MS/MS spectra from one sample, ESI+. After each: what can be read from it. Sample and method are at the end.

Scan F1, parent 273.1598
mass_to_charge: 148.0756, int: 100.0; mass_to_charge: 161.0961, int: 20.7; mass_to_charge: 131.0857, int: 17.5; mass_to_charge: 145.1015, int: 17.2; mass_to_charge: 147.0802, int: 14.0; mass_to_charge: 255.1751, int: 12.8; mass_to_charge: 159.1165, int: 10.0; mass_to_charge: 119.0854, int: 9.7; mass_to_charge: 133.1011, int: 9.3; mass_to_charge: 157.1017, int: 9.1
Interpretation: Ion formula probably C16H21N2O2+. This spectrum alone may not be enough to confirm it. Eluted at 3.6 min.
Annotated peaks: 119.0854 C9H11+; 131.0857 C10H11+; 133.1011 C10H13+; 145.1015 C11H13+; 147.0802 C10H11O+; 148.0756 C9H10NO+; 157.1017 C12H13+; 159.1165 C12H15+; 161.0961 C11H13O+

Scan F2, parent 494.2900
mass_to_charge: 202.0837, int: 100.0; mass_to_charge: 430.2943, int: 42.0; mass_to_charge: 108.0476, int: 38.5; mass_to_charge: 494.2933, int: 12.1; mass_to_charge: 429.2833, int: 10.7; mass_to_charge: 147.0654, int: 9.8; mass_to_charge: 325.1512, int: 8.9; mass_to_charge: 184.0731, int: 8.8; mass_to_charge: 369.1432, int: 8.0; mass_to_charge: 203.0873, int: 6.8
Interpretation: Fragments with one fitting formula: 147.0654 C6H11O4+. Eluted at 3.8 min.

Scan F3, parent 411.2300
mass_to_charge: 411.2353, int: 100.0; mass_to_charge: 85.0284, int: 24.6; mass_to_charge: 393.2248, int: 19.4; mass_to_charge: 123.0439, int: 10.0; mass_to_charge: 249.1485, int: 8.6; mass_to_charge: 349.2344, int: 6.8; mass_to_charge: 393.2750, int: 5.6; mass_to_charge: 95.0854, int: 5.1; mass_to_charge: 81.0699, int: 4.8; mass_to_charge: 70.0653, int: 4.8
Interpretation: Fragments with one fitting formula: 123.0439 C7H7O2+, 95.0854 C7H11+, 85.0284 C4H5O2+, 81.0699 C6H9+, 70.0653 C4H8N+. Often a marker: 70.0653 (proline immonium); isomers are possible. Eluted at 3.8 min.

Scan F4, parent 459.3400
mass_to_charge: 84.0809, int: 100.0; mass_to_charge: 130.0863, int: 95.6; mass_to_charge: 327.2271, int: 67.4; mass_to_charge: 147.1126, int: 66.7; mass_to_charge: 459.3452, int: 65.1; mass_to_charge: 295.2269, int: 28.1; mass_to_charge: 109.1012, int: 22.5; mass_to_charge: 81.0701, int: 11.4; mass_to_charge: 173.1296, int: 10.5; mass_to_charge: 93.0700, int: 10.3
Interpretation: Ion C24H47N2O6+, likely [M+H]+ of C24H46N2O6; structure open. Eluted at 3.7 min.
Annotated peaks: 81.0701 C6H9+; 84.0809 C5H10N+; 93.0700 C7H9+; 109.1012 C8H13+; 130.0863 C6H12NO2+; 147.1126 C6H15N2O2+; 295.2269 C18H31O3+; 327.2271 C17H31N2O4+; 459.3452 precursor

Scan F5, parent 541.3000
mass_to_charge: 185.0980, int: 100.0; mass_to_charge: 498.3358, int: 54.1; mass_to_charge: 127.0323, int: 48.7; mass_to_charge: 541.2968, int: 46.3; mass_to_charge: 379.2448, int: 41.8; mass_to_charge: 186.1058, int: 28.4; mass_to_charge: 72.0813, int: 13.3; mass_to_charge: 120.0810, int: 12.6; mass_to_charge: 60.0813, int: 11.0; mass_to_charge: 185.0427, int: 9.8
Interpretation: Fragments with one fitting formula: 120.0810 C8H10N+, 72.0813 C4H10N+, 60.0813 C3H10N+. Eluted at 3.7 min.

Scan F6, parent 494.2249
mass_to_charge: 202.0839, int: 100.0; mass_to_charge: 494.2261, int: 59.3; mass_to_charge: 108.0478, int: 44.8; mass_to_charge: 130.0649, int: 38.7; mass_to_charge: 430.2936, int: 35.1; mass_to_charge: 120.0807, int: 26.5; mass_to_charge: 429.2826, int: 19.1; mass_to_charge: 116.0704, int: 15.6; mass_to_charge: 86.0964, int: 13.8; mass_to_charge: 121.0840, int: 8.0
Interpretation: Fragments with one fitting formula: 130.0649 C9H8N+, 120.0807 C8H10N+, 116.0704 C5H10NO2+, 86.0964 C5H12N+. Often a marker: 130.0649 (indole methylene), 120.0807 (phenylalanine immonium); isomers are possible. Eluted at 3.8 min.

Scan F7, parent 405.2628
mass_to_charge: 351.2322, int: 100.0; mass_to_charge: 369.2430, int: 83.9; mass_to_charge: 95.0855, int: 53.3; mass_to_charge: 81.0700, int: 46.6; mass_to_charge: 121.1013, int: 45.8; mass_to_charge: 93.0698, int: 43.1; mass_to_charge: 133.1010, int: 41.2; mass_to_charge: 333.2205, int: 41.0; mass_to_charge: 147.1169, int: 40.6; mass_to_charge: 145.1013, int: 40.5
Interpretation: Ion C24H37O5+, likely [M+H]+ of C24H36O5; structure open. A better scan would help confirm this. Eluted at 3.8 min.
Annotated peaks: 81.0700 C6H9+; 93.0698 C7H9+; 95.0855 C7H11+; 121.1013 C9H13+; 133.1010 C10H13+; 145.1013 C11H13+; 147.1169 C11H15+; 333.2205 C24H29O+; 351.2322 C24H31O2+; 369.2430 C24H33O3+

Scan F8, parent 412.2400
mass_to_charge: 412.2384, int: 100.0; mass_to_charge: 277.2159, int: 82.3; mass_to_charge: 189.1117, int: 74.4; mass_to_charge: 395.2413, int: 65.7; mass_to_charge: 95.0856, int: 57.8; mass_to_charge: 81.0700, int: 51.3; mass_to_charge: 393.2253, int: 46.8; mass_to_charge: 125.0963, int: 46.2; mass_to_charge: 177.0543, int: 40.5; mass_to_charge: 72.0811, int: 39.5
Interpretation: Fragments with one fitting formula: 125.0963 C8H13O+, 95.0856 C7H11+, 81.0700 C6H9+, 72.0811 C4H10N+. Eluted at 3.7 min.

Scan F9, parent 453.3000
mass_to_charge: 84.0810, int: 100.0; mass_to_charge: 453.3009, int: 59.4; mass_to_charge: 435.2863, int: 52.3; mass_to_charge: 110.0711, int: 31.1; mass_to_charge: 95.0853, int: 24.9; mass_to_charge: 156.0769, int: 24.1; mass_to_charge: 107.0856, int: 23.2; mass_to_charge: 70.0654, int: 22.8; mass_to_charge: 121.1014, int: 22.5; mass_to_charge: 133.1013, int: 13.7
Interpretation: Fragments with one fitting formula: 156.0769 C6H10N3O2+, 133.1013 C10H13+, 121.1014 C9H13+, 110.0711 C5H8N3+, 107.0856 C8H11+, 95.0853 C7H11+, 84.0810 C5H10N+, 70.0654 C4H8N+. Often a marker: 110.0711 (histidine immonium), 84.0810 (lysine or pipecolate immonium), 70.0654 (proline immonium); isomers are possible. Eluted at 3.7 min.

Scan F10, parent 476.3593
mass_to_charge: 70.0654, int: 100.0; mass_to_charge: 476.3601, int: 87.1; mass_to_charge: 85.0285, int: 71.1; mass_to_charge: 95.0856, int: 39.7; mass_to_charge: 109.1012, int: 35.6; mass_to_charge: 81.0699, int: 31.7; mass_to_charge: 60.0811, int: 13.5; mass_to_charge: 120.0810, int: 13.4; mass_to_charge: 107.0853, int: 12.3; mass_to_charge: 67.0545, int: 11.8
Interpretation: A weak lead: CAR 18:0;O3, C25H49NO7, [M+H]+. Eluted at 3.8 min.
Annotated peaks: 60.0811 C3H10N+; 67.0545 C5H7+; 70.0654 C4H8N+; 81.0699 C6H9+; 85.0285 C4H5O2+; 95.0856 C7H11+; 107.0853 C8H11+; 109.1012 C8H13+; 120.0810 C8H10N+; 476.3601 precursor

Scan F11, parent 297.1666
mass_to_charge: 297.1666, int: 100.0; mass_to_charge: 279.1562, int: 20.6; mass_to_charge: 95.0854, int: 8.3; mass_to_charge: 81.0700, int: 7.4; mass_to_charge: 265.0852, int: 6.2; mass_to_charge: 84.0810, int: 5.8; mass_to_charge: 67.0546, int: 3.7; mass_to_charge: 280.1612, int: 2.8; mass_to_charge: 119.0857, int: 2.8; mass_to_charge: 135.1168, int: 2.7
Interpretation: Precursor loses H2O to 279.1562. Fragments with one fitting formula: 135.1168 C10H15+, 119.0857 C9H11+, 95.0854 C7H11+, 84.0810 C5H10N+, 81.0700 C6H9+, 67.0546 C5H7+. Often a marker: 84.0810 (lysine or pipecolate immonium); isomers are possible. Eluted at 3.8 min.

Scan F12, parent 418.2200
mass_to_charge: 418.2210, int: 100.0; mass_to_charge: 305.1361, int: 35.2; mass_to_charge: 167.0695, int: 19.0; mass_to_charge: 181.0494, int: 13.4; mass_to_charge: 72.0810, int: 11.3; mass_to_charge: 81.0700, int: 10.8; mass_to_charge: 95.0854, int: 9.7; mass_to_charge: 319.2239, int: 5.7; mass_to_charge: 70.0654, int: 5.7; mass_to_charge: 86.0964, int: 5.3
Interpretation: Fragments with one fitting formula: 95.0854 C7H11+, 86.0964 C5H12N+, 81.0700 C6H9+, 72.0810 C4H10N+, 70.0654 C4H8N+. Often a marker: 86.0964 (leucine or isoleucine immonium), 70.0654 (proline immonium); isomers are possible. Eluted at 3.7 min.

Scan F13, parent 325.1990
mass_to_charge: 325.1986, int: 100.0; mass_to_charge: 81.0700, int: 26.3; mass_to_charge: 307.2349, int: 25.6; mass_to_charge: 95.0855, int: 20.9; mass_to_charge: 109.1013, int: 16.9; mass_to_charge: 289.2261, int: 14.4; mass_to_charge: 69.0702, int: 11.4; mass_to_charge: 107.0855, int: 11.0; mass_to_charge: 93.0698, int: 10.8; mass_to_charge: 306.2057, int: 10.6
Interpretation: Fragments with one fitting formula: 109.1013 C8H13+, 107.0855 C8H11+, 95.0855 C7H11+, 93.0698 C7H9+, 81.0700 C6H9+, 69.0702 C5H9+. Eluted at 3.8 min.

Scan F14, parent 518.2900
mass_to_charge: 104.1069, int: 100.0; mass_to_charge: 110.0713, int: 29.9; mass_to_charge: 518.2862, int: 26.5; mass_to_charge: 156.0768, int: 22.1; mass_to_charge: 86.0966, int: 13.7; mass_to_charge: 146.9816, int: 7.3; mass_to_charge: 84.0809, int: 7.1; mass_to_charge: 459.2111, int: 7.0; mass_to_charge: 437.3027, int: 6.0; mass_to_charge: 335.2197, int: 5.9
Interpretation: Fragments with one fitting formula: 156.0768 C6H10N3O2+, 110.0713 C5H8N3+, 104.1069 C5H14NO+, 86.0966 C5H12N+, 84.0809 C5H10N+. Often a marker: 110.0713 (histidine immonium), 104.1069 (choline); isomers are possible. Eluted at 3.7 min.

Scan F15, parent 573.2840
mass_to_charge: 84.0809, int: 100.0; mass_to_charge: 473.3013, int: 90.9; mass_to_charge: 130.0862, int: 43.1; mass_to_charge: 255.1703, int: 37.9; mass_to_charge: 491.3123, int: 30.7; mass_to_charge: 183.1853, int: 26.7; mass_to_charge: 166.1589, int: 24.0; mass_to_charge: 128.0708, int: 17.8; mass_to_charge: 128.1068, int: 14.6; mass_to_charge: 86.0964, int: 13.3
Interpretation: Fragments with one fitting formula: 166.1589 C11H20N+, 130.0862 C6H12NO2+, 128.1068 C7H14NO+, 128.0708 C6H10NO2+, 86.0964 C5H12N+, 84.0809 C5H10N+. Often a marker: 84.0809 (lysine or pipecolate immonium); isomers are possible. Eluted at 3.7 min.

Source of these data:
Sample origin: Homo sapiens
Instrument: Q Exactive
Preparation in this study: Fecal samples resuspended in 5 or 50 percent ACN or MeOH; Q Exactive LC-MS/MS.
Sample metadata: material: feces; extract: 5% methanol
Title: Fecal characterization test dataset
